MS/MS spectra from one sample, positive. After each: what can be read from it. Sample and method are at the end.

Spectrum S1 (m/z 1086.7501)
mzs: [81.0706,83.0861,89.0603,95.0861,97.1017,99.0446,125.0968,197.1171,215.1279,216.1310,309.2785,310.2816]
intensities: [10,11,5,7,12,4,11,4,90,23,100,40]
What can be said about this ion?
Small ions: 125.0968 C8H13O+, 97.1017 C7H13+, 95.0861 C7H11+, 89.0603 C4H9O2+, 83.0861 C6H11+, 81.0706 C6H9+. No formula scored well. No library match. Observed at 17.4 min.

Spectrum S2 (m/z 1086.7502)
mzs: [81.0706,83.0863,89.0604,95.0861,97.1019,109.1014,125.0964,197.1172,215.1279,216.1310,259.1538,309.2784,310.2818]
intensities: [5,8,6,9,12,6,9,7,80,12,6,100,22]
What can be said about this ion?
Small ions: 125.0964 C8H13O+, 109.1014 C8H13+, 97.1019 C7H13+, 95.0861 C7H11+, 89.0604 C4H9O2+, 83.0863 C6H11+, 81.0706 C6H9+. No formula scored well. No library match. Observed at 17.4 min.

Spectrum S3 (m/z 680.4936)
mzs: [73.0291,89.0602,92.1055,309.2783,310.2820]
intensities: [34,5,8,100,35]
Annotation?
Small ions: 89.0602 C4H9O2+, 73.0291 C3H5O2+. No formula scored well. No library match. Observed at 17.4 min.

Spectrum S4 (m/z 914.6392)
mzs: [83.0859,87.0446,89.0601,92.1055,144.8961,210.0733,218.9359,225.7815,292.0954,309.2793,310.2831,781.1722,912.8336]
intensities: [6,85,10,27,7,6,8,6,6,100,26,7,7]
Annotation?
Small ions: 89.0601 C4H9O2+, 87.0446 C4H7O2+, 83.0859 C6H11+. No formula scored well. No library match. Observed at 17.4 min.

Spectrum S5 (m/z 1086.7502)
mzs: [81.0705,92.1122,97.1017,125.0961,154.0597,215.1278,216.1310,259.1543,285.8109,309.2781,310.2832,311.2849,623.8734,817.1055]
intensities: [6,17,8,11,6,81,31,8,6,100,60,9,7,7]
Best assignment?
Small ions: 97.1017 C7H13+, 81.0705 C6H9+. No formula scored well. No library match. Observed at 17.5 min.

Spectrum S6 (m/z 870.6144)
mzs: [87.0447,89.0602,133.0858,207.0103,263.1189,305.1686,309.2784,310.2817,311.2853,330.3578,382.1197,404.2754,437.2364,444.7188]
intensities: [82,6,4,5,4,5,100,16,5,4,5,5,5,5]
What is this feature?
Small ions: 89.0602 C4H9O2+, 87.0447 C4H7O2+. No formula scored well. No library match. Observed at 17.5 min.

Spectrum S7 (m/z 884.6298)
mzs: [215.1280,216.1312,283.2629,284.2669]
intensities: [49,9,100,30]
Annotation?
C45H90NO15+; most likely C45H86O15 as [M+NH4]+. No structure assigned. Observed at 17.4 min.

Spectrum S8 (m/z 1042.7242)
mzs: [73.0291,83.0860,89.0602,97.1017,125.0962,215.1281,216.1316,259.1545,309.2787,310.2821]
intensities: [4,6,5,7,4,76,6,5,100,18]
label: ["C3H5O2+","C6H11+","C4H9O2+","C7H13+","C8H13O+","C11H19O4+",null,"C13H23O5+","C20H37O2+",null]
Identity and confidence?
C53H104NO18+; most likely C53H100O18 as [M+NH4]+. No structure assigned. (p = 0.89). Observed at 17.5 min.
Candidates for C53H100O18 [M+NH4]+, with the chance of each: 0.19 CCCCCCCCC=CCCCCCCCC(=O)OCCOCCOCCOCCOCCOCCOCCOCCOCCOCCOCCOCCOCCOC(=O)CCCCCCCC(=O)O (in silico) | 0.81 other

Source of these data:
Organism: Theonella swinhoei
MS platform: Q Exactive
Study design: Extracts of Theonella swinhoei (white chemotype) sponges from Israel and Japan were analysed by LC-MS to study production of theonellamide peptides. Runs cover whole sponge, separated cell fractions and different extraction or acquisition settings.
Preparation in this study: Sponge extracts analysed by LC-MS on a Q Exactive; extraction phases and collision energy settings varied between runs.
Material: sponge tissue
Project: Theonella swinhoei (white chemotype)
MassIVE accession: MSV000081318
